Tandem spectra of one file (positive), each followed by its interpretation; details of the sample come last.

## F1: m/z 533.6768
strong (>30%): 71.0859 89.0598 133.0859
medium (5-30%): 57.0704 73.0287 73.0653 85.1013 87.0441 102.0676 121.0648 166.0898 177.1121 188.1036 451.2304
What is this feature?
Low-mass fragments fit 133.0859 C6H13O3+, 121.0648 C8H9O+, 89.0598 C4H9O2+, 87.0441 C4H7O2+, 85.1013 C6H13+, 73.0653 C4H9O+, 73.0287 C3H5O2+, 71.0859 C5H11+, 57.0704 C4H9+. It comes off at 6.6 min.

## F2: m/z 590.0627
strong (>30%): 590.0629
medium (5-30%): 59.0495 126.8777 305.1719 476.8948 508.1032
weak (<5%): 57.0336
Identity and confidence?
Low-mass fragments fit 59.0495 C3H7O+, 57.0336 C3H5O+. It comes off at 9.9 min.

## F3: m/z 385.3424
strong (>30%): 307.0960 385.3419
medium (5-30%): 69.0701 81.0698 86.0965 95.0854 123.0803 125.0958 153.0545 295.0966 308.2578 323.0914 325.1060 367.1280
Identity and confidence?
Ion formula C22H45N2O3+; adduct and structure open. A better scan would help confirm this. It comes off at 4.2 min.

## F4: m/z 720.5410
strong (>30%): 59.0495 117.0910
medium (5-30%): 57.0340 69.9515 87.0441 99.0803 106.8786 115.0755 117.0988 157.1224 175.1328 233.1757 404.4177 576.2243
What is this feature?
Candidate ion formulas, none certain: C42H74NO8+ (68% of fragment height). Top candidate: [M+H]+ of C42H73NO8. Assuming C42H74NO8+: main product ions: 175.1328 C9H19O3+, 157.1224 C9H17O2+, 117.0910 C6H13O2+, 115.0755 C6H11O2+, 99.0803 C6H11O+, 87.0441 C4H7O2+, 59.0495 C3H7O+, 57.0340 C3H5O+. It comes off at 9.6 min.

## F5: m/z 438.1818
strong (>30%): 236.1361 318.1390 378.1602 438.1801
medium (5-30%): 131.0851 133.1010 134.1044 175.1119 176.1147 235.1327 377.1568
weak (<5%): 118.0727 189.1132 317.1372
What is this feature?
Ion formula C20H30NaO9+; adduct and structure open. The selected precursor is its M+1 isotope peak. It comes off at 4.5 min.

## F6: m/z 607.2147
strong (>30%): 410.1328 [C21H23NaO7+•] 607.2153 [precursor]
medium (5-30%): 231.8762 308.3701 395.1089 [C20H20NaO7+] 473.7406 482.8507 550.9461
weak (<5%): 54.0762 60.0907
Which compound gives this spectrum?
C31H36NaO11+; most likely C31H36O11 as [M+Na]+. No structure assigned. Estimated probability 0.74. It comes off at 4.1 min.
Possible structures for C31H36O11 [M+Na]+ (probability): buddlenol B, COc1cc(C(O)C(CO)Oc2c(OC)cc(C3Oc4c(OC)cc(C=CCO)cc4C3CO)cc2OC)ccc1O 27%; Hedyotol C, COc1cc(C(O)C(CO)Oc2c(OC)cc(C3OCC4C(c5ccc(O)c(OC)c5)OCC34)cc2OC)ccc1O 7%; COc1cc(C(O)C(CO)Oc2c(OC)cc(C3OC(c4ccc(O)c(OC)c4)C4COCC34)cc2OC)ccc1O 6%; Ficusesquilignan A, COc1cc(C(O)C(CO)Oc2ccc(C3OCC4C(c5cc(OC)c(O)c(OC)c5)OCC34)cc2OC)ccc1O 4%; none of these 56%

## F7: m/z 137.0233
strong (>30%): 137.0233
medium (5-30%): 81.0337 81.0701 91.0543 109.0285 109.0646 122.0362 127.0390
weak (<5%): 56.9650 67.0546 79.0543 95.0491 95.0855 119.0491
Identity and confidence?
Ion formula C7H5O3+; adduct and structure open. It comes off at 0.7 min.

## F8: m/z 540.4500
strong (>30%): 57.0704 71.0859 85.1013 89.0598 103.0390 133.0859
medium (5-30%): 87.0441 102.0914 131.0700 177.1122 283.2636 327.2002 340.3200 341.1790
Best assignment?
Low-mass fragments fit 133.0859 C6H13O3+, 131.0700 C6H11O3+, 103.0390 C4H7O3+, 102.0914 C5H12NO+, 89.0598 C4H9O2+, 87.0441 C4H7O2+, 85.1013 C6H13+, 71.0859 C5H11+, 57.0704 C4H9+. It comes off at 7.4 min.

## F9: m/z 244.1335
strong (>30%): 244.1331 [precursor]
medium (5-30%): 93.0579 [C6H7N+•] 94.0652 [C6H8N+ (loss of C9H10O2)] 99.9556 107.0491 [C7H7O+ (loss of C8H11NO)] 200.1065 [C13H14NO+ (loss of C2H4O)] 204.9166 237.0654
weak (<5%): 53.9997 66.0462
Best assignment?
Best ion formula, uncertain: C15H18NO2+. Estimated probability 0.53. It comes off at 0.6 min.

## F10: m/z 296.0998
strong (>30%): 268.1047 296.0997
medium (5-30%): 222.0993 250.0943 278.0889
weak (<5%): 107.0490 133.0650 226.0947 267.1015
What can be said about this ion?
Ion formula C18H15O4+; adduct and structure open. The selected precursor is its M+1 isotope peak. It comes off at 3.5 min.

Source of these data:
Source given for the study: environmental samples
Mass spectrometer: Q Exactive
Method: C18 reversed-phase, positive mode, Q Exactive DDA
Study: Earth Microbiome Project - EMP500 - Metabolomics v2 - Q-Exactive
